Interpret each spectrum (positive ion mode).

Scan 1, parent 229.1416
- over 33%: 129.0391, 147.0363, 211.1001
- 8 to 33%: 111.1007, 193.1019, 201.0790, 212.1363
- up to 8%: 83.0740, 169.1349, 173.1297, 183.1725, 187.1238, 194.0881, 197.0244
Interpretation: Best ion formula, uncertain: C12H21O4+. This scan alone may not settle the call. Much of the strong signal is not assigned to this ion. RT 11.0 min.

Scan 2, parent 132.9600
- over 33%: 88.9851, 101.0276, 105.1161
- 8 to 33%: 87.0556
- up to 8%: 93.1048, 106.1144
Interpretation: Reads as inorganic or metal-containing ion. This scan alone may not settle the call. RT 11.1 min.

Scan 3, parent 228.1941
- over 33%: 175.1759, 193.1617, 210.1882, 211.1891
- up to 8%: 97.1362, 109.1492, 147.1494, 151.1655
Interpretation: Best ion formula, uncertain: C13H26NO2+. This scan alone may not settle the call. Much of the strong signal is not assigned to this ion. RT 11.1 min.

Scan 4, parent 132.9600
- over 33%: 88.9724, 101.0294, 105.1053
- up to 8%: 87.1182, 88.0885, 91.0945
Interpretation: Reads as inorganic or metal-containing ion. This scan alone may not settle the call. RT 11.0 min.

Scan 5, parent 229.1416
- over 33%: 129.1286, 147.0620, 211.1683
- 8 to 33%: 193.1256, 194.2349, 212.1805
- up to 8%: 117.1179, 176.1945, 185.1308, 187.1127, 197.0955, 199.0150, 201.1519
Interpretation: Best ion formula, uncertain: C12H21O4+. This scan alone may not settle the call. Much of the strong signal is not assigned to this ion. RT 11.0 min.

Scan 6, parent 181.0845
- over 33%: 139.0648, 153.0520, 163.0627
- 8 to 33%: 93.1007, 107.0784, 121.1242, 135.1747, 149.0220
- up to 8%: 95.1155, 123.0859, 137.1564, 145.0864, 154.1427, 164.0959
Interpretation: Best ion formula, uncertain: C10H13O3+. This scan alone may not settle the call. Much of the strong signal is not assigned to this ion. RT 11.1 min.

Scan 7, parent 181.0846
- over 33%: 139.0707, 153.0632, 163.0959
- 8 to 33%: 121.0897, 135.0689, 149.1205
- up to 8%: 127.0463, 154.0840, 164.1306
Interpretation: Best ion formula, uncertain: C10H13O3+. This scan alone may not settle the call. Much of the strong signal is not assigned to this ion. RT 11.1 min.

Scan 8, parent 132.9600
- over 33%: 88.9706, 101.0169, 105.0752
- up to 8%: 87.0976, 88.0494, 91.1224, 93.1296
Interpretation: Reads as inorganic or metal-containing ion. This scan alone may not settle the call. RT 11.0 min.

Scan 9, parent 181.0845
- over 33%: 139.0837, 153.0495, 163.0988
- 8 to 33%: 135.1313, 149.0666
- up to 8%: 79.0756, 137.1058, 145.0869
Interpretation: Best ion formula, uncertain: C10H13O3+. This scan alone may not settle the call. Much of the strong signal is not assigned to this ion. RT 11.1 min.

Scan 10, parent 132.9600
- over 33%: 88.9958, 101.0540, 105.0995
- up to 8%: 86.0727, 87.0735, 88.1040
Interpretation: Reads as inorganic or metal-containing ion. This scan alone may not settle the call. RT 11.0 min.

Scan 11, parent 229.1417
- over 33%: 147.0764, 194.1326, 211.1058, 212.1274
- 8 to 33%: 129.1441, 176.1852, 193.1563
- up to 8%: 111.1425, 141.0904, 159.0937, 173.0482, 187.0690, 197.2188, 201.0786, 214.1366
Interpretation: Best ion formula, uncertain: C12H21O4+. This scan alone may not settle the call. Much of the strong signal is not assigned to this ion. RT 11.0 min.

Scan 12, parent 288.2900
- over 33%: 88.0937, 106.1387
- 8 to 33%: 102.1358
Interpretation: Best ion formula, uncertain: C17H38NO2+. This scan alone may not settle the call. Much of the strong signal is not assigned to this ion. RT 11.0 min.

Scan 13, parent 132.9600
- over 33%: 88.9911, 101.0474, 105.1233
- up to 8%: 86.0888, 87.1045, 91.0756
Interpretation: Reads as inorganic or metal-containing ion. This scan alone may not settle the call. RT 11.0 min.

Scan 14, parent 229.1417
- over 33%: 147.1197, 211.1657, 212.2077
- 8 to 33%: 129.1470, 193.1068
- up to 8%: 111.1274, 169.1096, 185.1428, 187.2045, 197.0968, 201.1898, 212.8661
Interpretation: Best ion formula, uncertain: C12H21O4+. This scan alone may not settle the call. Much of the strong signal is not assigned to this ion. RT 11.0 min.

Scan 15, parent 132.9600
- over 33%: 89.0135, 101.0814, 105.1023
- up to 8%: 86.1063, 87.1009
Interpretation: Reads as inorganic or metal-containing ion. This scan alone may not settle the call. RT 11.0 min.

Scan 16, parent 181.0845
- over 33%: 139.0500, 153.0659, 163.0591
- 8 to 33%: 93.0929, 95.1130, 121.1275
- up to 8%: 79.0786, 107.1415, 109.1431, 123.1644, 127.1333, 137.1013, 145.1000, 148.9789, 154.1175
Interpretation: Best ion formula, uncertain: C10H13O3+. This scan alone may not settle the call. Much of the strong signal is not assigned to this ion. RT 11.1 min.

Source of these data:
Mass spectrometer: LTQ Orbitrap Velos (Thermo Scientific)
Sample metadata: run type: pooled QC
Project: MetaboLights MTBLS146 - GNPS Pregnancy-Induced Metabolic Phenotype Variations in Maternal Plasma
